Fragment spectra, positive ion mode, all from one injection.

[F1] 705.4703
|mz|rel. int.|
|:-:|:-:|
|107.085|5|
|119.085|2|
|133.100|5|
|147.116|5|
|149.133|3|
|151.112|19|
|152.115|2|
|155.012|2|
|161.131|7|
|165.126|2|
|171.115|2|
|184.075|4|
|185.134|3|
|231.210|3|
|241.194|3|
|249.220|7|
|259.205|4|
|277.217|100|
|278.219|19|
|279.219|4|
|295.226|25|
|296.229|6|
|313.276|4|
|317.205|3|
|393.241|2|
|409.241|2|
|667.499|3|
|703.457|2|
Small ions: 151.112 C10H15O+, 147.116 C11H15+. tR 7.4 min.

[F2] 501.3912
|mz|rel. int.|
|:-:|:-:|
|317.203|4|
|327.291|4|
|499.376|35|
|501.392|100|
Tentative composition C30H54NaO4+. tR 7.4 min.

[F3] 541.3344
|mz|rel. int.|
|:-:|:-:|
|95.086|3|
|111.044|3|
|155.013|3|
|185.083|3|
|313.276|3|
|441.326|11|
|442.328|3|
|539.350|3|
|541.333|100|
Small ions: 111.044 C6H7O2+, 95.086 C7H11+. tR 7.6 min.

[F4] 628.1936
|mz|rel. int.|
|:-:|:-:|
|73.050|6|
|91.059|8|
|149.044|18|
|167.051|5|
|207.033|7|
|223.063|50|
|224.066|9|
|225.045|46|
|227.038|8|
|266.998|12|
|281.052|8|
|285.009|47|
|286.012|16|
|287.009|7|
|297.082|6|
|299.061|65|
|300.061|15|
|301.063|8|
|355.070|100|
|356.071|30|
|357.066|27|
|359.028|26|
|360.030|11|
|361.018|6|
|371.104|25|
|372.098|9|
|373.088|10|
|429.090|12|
Reads as siloxane background ion. tR 9.5 min.

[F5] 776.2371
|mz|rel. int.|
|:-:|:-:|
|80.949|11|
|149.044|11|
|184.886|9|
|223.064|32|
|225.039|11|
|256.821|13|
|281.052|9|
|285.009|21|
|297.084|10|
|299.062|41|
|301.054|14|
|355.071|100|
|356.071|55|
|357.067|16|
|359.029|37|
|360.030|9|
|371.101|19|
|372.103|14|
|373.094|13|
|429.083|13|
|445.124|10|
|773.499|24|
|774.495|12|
Reads as siloxane background ion. tR 10.5 min.

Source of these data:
Sample origin: Solanum lycopersicum
MS platform: maXis
Preparation in this study: Ethanol-water (19:1) extraction of frozen solid tomato; C18 reverse-phase UHPLC on Bruker maXis Impact, positive ESI, MS and MS/MS.
Treatment: sundried
Strain: cherry tomato
Setting: Grocery Store
Organic: yes
Method: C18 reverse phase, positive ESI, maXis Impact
Material: tomato fruit
Extract: ethanol-water (19:1)
Study: Sytem wide MS class 2018 Food group 2 tomato
Repository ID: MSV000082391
